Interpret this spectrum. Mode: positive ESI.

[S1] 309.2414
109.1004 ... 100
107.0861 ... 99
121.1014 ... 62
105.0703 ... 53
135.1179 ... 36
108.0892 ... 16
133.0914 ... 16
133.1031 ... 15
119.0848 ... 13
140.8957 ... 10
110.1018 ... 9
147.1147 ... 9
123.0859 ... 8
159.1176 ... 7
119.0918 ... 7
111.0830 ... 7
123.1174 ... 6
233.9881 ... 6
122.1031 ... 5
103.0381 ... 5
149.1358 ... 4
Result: Tentative composition C19H33O3+. Another ion of the same compound would help confirm this. Eluted at 1.2 min. Collision energy 20.
Fragment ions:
- 103.0381: C4H7O3+
- 105.0703: C8H9+
- 107.0861: C8H11+
- 109.1004: C8H13+
- 119.0848: C9H11+
- 123.1174: C9H15+
- 159.1176: C12H15+

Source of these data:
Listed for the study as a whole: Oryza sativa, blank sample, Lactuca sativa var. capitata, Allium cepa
Mass spectrometer: Waters Xevo G2 Q-Tof
Sample metadata: tissue: seed; organism: Persea americana
Dataset: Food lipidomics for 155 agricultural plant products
